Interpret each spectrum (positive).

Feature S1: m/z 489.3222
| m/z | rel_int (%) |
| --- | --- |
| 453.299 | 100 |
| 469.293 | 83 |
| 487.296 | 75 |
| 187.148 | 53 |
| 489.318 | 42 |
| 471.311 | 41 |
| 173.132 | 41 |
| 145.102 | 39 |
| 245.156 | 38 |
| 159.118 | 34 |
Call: Composition C29H45O6+; not identified further. RT = 5.2 min

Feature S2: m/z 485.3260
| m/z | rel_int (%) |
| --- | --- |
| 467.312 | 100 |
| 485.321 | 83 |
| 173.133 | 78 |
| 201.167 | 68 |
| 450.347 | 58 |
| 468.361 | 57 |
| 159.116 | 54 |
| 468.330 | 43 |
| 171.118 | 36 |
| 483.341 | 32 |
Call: By mass alone: 173.133 C13H17+, 159.116 C12H15+. RT = 5.0 min

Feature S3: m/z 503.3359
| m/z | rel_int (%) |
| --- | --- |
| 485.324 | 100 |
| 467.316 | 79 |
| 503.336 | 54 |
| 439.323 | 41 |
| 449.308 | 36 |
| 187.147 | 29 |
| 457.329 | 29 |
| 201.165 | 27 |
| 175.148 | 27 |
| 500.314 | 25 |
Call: Ion C30H47O6+, likely [M+H]+ of C30H46O6; structure open. Class: Prenol lipids. Estimated probability 0.86. RT = 5.1 min

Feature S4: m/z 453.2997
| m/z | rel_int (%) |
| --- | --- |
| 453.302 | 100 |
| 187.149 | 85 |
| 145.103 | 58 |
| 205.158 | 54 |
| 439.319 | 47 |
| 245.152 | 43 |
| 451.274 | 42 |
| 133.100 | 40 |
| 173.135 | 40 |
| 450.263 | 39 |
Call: Unassigned. RT = 5.3 min

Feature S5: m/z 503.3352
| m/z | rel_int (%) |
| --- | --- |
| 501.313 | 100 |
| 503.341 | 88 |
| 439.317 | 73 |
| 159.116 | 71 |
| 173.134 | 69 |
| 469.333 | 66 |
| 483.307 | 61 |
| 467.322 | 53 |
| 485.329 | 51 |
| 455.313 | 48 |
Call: No confident match or formula. RT = 5.3 min

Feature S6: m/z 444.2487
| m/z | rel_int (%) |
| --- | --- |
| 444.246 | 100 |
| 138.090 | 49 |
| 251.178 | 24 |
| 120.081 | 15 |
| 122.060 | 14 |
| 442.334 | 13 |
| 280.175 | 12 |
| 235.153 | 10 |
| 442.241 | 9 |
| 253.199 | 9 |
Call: By mass alone: 122.060 C7H8NO+, 120.081 C8H10N+. Often a marker: 120.081 (phenylalanine immonium); isomers are possible. RT = 5.2 min

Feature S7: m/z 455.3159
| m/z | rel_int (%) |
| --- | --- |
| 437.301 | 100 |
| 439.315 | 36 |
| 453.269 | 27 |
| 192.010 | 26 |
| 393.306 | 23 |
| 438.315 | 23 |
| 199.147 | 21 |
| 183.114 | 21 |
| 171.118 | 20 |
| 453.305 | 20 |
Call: Best ion formula, uncertain: C29H43O4+. RT = 5.0 min

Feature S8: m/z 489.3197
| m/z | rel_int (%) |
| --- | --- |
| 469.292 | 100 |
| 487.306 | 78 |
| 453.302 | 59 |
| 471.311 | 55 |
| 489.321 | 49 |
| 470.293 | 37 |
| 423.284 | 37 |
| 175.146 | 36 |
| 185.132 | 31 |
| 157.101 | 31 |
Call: Best ion formula, uncertain: C29H45O6+. RT = 5.3 min

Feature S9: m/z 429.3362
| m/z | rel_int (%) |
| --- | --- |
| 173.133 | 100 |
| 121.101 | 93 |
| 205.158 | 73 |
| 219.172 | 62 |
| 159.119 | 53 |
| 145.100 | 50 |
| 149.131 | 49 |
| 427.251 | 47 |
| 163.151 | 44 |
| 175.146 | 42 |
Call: Tentative formulas, best first: C28H45O3+, score 0.34. By mass alone: 173.133 C13H17+, 121.101 C9H13+. RT = 5.3 min

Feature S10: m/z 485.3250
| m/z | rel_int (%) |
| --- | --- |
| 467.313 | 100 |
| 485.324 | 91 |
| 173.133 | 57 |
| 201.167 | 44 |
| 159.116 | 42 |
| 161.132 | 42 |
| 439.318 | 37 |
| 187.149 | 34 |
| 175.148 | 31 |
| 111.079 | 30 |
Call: Ion C30H45O5+, likely [M+H]+ of C30H44O5; structure open. Estimated probability 0.79. RT = 5.0 min

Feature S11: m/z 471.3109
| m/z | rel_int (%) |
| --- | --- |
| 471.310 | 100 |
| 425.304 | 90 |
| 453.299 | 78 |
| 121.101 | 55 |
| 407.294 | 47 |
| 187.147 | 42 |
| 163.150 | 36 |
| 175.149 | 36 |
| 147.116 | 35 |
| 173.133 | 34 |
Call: Ion C29H43O5+, likely [M+H]+ of C29H42O5; structure open. Estimated probability 0.75. RT = 5.1 min

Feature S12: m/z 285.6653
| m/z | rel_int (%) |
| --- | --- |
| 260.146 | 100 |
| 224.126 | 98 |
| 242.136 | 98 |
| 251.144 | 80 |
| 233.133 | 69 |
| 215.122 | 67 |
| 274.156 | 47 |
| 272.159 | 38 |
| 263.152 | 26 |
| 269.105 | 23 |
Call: Unknown. RT = 5.0 min

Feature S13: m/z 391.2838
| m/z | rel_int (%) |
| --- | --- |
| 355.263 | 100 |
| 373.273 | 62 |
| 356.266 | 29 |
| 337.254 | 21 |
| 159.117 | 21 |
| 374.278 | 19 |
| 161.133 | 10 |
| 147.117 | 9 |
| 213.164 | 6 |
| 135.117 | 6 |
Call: Likely cholic acid, CC(CCC(=O)O)C1CCC2C3C(O)CC4CC(O)CCC4(C)C3CC(O)C12C or a close isomer (C24H40O5, [M+H-H2O]+). Class: Steroids and steroid derivatives. Estimated probability 0.76. RT = 5.0 min.
Chance of each structure: cholic acid, CC(CCC(=O)O)C1CCC2C3C(O)CC4CC(O)CCC4(C)C3CC(O)C12C as [M+H-H2O]+: 0.36; CC(CCC(=O)O)C1CCC2C3CCC4CC(O)CCC4(C)C34OC4CC12C as [M+H]+: 0.04; 3beta-Hydroxy-11-oxo-5beta-cholan-24-oic Acid, CC(CCC(=O)O)C1CCC2C3CCC4CC(O)CCC4(C)C3C(=O)CC12C as [M+H]+: 0.04; CC(CCC(=O)O)C1CCC2C3C(O)CC4CC(O)CCC4(C)C3C(O)CC12C as [M+H-H2O]+: 0.04; 3alpha,12alpha,15alpha-Trihydroxy-5beta-cholan-24-oic Acid, CC(CCC(=O)O)C1CC(O)C2C3CCC4CC(O)CCC4(C)C3CC(O)C12C as [M+H-H2O]+: 0.04; something else: 0.48

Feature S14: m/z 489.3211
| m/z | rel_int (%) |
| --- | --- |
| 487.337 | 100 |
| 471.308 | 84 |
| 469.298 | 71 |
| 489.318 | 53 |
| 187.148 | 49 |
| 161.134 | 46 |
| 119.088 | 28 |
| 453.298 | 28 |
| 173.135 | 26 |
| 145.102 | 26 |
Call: Best ion formula, uncertain: C29H45O6+. RT = 5.4 min

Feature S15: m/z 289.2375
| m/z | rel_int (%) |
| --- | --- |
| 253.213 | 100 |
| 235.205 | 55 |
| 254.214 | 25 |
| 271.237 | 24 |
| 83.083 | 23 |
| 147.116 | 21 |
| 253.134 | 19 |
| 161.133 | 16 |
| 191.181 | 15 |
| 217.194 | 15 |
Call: Best ion formula, uncertain: C16H33O4+. Some main peaks are unassigned, so the spectrum may be mixed. RT = 5.0 min

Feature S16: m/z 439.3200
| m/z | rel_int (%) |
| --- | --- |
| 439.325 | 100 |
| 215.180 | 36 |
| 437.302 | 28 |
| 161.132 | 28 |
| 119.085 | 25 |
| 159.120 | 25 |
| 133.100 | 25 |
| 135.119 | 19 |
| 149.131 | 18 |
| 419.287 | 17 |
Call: By mass alone: 161.132 C12H17+, 133.100 C10H13+, 119.085 C9H11+. RT = 5.2 min

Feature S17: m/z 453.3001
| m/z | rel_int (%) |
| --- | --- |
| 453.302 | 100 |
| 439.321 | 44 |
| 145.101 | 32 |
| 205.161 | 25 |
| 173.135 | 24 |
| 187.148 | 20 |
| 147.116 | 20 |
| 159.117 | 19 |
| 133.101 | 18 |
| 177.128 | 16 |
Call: Best ion formula, uncertain: C29H41O4+. RT = 5.2 min

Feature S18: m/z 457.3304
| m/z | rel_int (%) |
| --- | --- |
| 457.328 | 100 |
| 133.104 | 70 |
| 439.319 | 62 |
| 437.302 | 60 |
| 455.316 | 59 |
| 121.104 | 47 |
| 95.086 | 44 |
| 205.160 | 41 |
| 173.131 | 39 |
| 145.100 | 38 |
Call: Losses from the precursor: H2O to 439.319. By mass alone: 145.100 C11H13+. RT = 5.3 min

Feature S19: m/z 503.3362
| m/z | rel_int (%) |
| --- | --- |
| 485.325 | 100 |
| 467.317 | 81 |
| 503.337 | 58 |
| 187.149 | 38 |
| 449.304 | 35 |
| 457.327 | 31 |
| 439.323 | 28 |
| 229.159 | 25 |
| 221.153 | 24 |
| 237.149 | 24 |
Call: Ion C30H47O6+, likely [M+H]+ of C30H46O6; structure open. Estimated probability 0.74. RT = 5.1 min

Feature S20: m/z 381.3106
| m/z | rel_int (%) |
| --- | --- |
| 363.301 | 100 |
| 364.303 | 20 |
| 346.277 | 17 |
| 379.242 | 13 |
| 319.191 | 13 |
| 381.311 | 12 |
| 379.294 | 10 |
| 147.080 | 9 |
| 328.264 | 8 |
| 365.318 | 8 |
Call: Best ion formula, uncertain: C22H41N2O3+. Estimated probability 0.82. RT = 5.3 min

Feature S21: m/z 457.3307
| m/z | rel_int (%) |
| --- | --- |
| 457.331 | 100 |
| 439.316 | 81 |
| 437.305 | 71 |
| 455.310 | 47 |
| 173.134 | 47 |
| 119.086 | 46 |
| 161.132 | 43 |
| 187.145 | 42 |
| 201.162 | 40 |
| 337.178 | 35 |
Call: Best ion formula, uncertain: C29H45O4+. RT = 5.3 min

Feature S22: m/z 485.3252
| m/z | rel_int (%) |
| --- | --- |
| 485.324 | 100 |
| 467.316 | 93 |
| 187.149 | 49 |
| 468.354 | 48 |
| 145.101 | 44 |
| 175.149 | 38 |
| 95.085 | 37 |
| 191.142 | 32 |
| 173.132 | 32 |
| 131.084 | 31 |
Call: Composition C30H45O5+; not identified further. RT = 5.1 min

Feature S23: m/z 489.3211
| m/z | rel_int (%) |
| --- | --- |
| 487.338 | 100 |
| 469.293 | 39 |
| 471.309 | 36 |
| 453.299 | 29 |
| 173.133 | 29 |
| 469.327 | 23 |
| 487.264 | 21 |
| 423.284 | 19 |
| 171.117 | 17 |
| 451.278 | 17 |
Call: Best ion formula, uncertain: C29H45O6+. RT = 5.3 min

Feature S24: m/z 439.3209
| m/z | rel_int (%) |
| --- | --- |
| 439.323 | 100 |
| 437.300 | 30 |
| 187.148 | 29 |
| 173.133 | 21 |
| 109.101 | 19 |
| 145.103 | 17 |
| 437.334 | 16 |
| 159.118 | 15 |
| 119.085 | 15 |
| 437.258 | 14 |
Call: Best ion formula, uncertain: C29H43O3+. RT = 5.2 min

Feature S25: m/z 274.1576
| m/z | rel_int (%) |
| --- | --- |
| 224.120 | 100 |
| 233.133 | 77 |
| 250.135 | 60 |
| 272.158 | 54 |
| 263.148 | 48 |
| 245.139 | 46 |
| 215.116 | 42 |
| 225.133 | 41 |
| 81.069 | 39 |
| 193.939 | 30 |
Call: Unassigned. RT = 5.2 min

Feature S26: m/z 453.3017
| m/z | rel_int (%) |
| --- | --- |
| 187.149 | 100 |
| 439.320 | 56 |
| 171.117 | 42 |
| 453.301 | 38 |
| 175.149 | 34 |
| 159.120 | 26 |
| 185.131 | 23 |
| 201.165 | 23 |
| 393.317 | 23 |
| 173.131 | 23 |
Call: Best ion formula, uncertain: C29H41O4+. This scan alone may not settle the call. Estimated probability 0.79. RT = 5.1 min

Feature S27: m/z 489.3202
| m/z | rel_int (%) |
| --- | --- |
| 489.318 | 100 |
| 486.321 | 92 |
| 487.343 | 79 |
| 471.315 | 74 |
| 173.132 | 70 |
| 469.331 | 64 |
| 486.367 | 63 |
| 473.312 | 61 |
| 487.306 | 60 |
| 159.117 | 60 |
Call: Composition C29H45O6+; not identified further. This scan alone may not settle the call. RT = 5.2 min

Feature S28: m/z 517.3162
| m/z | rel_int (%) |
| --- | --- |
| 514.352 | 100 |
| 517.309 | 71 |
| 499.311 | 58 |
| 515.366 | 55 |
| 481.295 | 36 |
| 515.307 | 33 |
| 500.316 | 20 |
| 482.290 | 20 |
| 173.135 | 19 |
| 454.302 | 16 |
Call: Losses from the precursor: 2 H2O to 481.295. RT = 5.1 min

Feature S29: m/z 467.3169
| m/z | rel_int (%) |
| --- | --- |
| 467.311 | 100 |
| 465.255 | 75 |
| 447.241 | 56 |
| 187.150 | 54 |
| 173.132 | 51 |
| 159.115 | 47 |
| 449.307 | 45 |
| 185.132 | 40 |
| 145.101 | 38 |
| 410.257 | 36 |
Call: Losses from the precursor: H2O to 449.307. By mass alone: 173.132 C13H17+, 145.101 C11H13+. RT = 5.1 min

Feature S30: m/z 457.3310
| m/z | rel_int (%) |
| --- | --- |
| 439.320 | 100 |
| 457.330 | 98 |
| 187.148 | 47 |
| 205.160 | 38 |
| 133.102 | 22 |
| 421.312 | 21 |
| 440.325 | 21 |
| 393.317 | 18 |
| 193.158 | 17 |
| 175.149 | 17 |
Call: Ion C29H45O4+, likely [M+H]+ of C29H44O4; structure open. Estimated probability 0.81. RT = 5.2 min.
Chance of each structure for C29H44O4 [M+H]+: 30-Norhederagenin, C=C1CCC2(C(=O)O)CCC3(C)C(=CCC4C5(C)CCC(O)C(C)(CO)C5CCC43C)C2C1: 0.17; something else: 0.83

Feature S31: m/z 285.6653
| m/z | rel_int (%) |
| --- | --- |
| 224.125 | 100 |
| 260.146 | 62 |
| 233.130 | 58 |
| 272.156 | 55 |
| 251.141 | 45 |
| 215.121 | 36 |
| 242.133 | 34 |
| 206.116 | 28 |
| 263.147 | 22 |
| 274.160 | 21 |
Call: No annotation. RT = 5.0 min

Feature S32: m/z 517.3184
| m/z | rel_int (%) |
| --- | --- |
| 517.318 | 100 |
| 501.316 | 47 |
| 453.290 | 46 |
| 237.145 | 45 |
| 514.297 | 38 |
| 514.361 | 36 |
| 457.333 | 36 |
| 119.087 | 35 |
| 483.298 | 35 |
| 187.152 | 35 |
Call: Best ion formula, uncertain: C30H45O7+. This scan alone may not settle the call. RT = 5.1 min

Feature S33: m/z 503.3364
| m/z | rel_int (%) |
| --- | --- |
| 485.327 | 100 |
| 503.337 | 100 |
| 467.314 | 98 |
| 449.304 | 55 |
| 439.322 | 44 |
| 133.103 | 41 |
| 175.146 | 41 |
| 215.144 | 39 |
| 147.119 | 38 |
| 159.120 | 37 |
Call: Composition C30H47O6+; not identified further. RT = 5.1 min

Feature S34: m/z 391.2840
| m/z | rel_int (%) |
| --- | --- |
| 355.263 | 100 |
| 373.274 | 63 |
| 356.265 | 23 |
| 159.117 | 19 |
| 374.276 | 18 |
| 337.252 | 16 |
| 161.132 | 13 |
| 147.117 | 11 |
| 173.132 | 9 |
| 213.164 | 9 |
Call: Likely cholic acid, CC(CCC(=O)O)C1CCC2C3C(O)CC4CC(O)CCC4(C)C3CC(O)C12C or a close isomer (C24H40O5, [M+H-H2O]+). Class: Steroids and steroid derivatives. Estimated probability 0.76. RT = 5.0 min.
Chance of each structure: cholic acid, CC(CCC(=O)O)C1CCC2C3C(O)CC4CC(O)CCC4(C)C3CC(O)C12C as [M+H-H2O]+: 0.36; CC(CCC(=O)O)C1CCC2C3CCC4CC(O)CCC4(C)C34OC4CC12C as [M+H]+: 0.04; 3beta-Hydroxy-11-oxo-5beta-cholan-24-oic Acid, CC(CCC(=O)O)C1CCC2C3CCC4CC(O)CCC4(C)C3C(=O)CC12C as [M+H]+: 0.04; CC(CCC(=O)O)C1CCC2C3C(O)CC4CC(O)CCC4(C)C3C(O)CC12C as [M+H-H2O]+: 0.04; 3alpha,12alpha,15alpha-Trihydroxy-5beta-cholan-24-oic Acid, CC(CCC(=O)O)C1CC(O)C2C3CCC4CC(O)CCC4(C)C3CC(O)C12C as [M+H-H2O]+: 0.04; something else: 0.48

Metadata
Organism: Mus musculus
Mass spectrometer: maXis
Preparation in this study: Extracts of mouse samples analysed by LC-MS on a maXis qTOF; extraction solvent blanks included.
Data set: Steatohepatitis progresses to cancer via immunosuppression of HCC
